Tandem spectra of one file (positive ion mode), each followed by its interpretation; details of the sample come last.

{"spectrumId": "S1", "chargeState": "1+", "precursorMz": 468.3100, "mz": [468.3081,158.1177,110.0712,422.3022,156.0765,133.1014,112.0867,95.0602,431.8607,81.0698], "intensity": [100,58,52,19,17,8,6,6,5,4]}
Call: Ion formula probably C29H42NO4+. A better scan would help confirm this. Observed at 244 s.

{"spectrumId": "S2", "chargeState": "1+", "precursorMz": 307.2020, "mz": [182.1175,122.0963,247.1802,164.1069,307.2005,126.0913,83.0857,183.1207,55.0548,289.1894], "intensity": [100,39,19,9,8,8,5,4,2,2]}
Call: Ion formula probably C17H27N2O3+. Observed at 245 s.
Annotated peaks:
- 307.2005: precursor
- 247.1802: C15H23N2O+ loss of C2H4O2
- 182.1175: C10H16NO2+
- 164.1069: C10H14NO+
- 126.0913: C7H12NO+
- 122.0963: C8H12N+
- 83.0857: C6H11+

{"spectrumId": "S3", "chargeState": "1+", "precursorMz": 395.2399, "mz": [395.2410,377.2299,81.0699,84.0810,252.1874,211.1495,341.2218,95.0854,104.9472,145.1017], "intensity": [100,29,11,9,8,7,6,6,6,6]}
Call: Mass differences fit H2O to 377.2299. Fragments with one fitting formula: 145.1017 C11H13+, 95.0854 C7H11+, 84.0810 C5H10N+, 81.0699 C6H9+. Often a marker: 84.0810 (lysine or pipecolate immonium); isomers are possible. Observed at 248 s.

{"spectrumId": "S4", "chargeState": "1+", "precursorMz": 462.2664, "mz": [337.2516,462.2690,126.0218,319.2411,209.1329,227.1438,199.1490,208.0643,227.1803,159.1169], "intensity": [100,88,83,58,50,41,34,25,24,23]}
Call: Ion formula probably C26H40NO4S+. Observed at 249 s.
Annotated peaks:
- 462.2690: precursor
- 337.2516: C24H33O+
- 319.2411: C24H31+
- 227.1803: C17H23+
- 227.1438: C16H19O+
- 209.1329: C16H17+
- 208.0643: C7H14NO4S+
- 199.1490: C15H19+
- 159.1169: C12H15+
- 126.0218: C2H8NO3S+

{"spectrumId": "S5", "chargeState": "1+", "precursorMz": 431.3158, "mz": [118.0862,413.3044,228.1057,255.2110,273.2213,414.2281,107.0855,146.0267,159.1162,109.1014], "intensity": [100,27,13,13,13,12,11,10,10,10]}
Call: Ion formula probably C27H43O4+. Some main peaks are unassigned, so the spectrum may be mixed. Observed at 249 s.

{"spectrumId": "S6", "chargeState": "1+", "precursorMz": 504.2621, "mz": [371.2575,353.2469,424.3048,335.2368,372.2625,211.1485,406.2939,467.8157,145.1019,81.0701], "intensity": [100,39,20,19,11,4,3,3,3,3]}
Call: Ion formula probably C24H42NO8S+. Some main peaks are unassigned, so the spectrum may be mixed. Observed at 251 s.

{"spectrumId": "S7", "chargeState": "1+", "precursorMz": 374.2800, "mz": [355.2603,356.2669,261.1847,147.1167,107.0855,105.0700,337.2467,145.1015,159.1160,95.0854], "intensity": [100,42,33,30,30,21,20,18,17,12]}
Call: Fragments with one fitting formula: 147.1167 C11H15+, 145.1015 C11H13+, 107.0855 C8H11+, 105.0700 C8H9+, 95.0854 C7H11+. Observed at 252 s.

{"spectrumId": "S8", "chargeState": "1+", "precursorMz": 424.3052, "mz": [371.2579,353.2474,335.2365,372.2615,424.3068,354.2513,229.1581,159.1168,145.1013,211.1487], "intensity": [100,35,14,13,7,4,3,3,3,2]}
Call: [M+NH4]+ of C24H38O5; probably 3-Dehydrocholic acid, CC(CCC(=O)O)C1CCC2C3C(O)CC4CC(=O)CCC4(C)C3CC(O)C12C or a near isomer. Class: Steroids and steroid derivatives. Observed at 252 s.
Structure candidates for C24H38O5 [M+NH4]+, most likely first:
- 3-Dehydrocholic acid, CC(CCC(=O)O)C1CCC2C3C(O)CC4CC(=O)CCC4(C)C3CC(O)C12C 0.39
- something else 0.61
Annotated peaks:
- 424.3068: precursor
- 371.2579: C24H35O3+ loss of 2 H2O + NH3
- 353.2474: C24H33O2+ loss of H9NO3
- 335.2365: C24H31O+ loss of H11NO4

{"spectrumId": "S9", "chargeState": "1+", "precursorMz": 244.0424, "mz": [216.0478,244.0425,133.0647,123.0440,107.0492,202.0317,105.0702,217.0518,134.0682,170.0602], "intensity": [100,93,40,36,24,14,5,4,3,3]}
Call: Ion formula probably C13H10NO2S+. Observed at 253 s.
Annotated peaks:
- 244.0425: precursor
- 216.0478: C12H10NOS+ loss of CO
- 202.0317: C11H8NOS+ loss of C2H2O
- 123.0440: C7H7O2+
- 107.0492: C7H7O+

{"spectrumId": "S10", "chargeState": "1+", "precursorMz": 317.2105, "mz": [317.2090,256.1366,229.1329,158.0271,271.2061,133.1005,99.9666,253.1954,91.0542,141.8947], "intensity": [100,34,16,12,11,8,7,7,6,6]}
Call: Mass differences fit CH2O2 to 271.2061, CH2O2 + H2O to 253.1954. Fragments with one fitting formula: 133.1005 C10H13+, 91.0542 C7H7+. Often a marker: 91.0542 (benzyl or tropylium); isomers are possible. Observed at 254 s.

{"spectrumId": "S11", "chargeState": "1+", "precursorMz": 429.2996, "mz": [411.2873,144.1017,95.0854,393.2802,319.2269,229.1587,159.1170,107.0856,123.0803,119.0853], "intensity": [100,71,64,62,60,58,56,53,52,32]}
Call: Composition C27H41O4+; not identified further. Observed at 254 s.
Structure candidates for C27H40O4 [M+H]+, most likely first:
- C=C1CCC(O)CC1=CC=C1CCCC2(C)C1CCC2C(C)CC1CC(C)(O)C(=O)O1 0.07
- C=C1CC(O)C(O)CC1=CC=C1CCCC2(C)C1CCC2C(C)CC1CC(C)C(=O)O1 0.04
- something else 0.89
Annotated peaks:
- 393.2802: C27H37O2+ loss of 2 H2O
- 319.2269: C20H31O3+
- 229.1587: C16H21O+
- 159.1170: C12H15+
- 123.0803: C8H11O+
- 119.0853: C9H11+
- 107.0856: C8H11+
- 95.0854: C7H11+

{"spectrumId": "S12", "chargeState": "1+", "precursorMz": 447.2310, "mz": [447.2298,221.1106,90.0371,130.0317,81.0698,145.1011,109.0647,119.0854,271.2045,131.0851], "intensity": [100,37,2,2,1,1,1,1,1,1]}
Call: Candidate ion formulas, none certain: C24H35N2O4S+ (score 0.67, explains 95%). Top candidate: [M+H]+ of C24H34N2O4S. If C24H35N2O4S+: peaks explained: 221.1106 C12H17N2S+, 130.0317 C5H8NOS+, 90.0371 C3H8NS+. Observed at 254 s.

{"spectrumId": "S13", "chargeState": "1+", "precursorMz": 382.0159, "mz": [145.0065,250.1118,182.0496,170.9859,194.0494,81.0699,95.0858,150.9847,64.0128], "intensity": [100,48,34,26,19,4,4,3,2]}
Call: Likely 5'-Carboxy meloxicam, CN1C(C(=O)Nc2ncc(C(=O)O)s2)=C(O)c2ccccc2S1(=O)=O (C14H11N3O6S2, [M+H]+). Class: Benzothiazines. Observed at 255 s.
Structure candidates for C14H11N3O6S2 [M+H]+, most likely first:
- 5'-Carboxy meloxicam, CN1C(C(=O)Nc2ncc(C(=O)O)s2)=C(O)c2ccccc2S1(=O)=O 0.80
- something else 0.20
Annotated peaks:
- 170.9859: C5H3N2O3S+ (piece *C(=O)Nc1ncc(C(=O)O)s1)
- 145.0065: C4H5N2O2S+ (piece *Nc1ncc(C(=O)O)s1)

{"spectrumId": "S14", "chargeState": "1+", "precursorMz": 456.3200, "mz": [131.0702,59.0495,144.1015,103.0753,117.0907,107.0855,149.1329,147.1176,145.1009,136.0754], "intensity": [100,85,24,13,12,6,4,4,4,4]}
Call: Fragments with one fitting formula: 131.0702 C6H11O3+, 107.0855 C8H11+, 103.0753 C5H11O2+, 59.0495 C3H7O+. Observed at 255 s.

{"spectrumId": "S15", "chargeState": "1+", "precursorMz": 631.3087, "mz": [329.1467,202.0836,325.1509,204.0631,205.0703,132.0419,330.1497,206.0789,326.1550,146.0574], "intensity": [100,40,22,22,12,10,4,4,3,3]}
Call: Ion formula probably C33H44N4NaO7+. Observed at 255 s.
Structure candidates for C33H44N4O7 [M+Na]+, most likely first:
- CCC1=C(C)C(Cc2[nH]c(Cc3[nH]c(CC4NC(=O)C(C)=C4CCO)c(C)c3CCC(=O)O)c(CCC(=O)O)c2C)NC1=O 0.25
- something else 0.75
Annotated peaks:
- 204.0631: C9H11NNaO3+
- 202.0836: C10H13NNaO2+
- 132.0419: C6H7NNaO+

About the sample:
Sample origin: Mus musculus
Acquired on: Q Exactive
This injection: extract: methanol-water (1:1); strain: C57BL/6N; material: stool; treatment: MV; time: surgery; method: C18 reverse phase, positive mode, Q Exactive; sleep: ad libitum; latitude and longitude as deposited: 42.06 N, 87.67 W
Data set: ONR Primary - Stool
Keywords: sleep, GNPS, ONR, Stool, Metabolomics
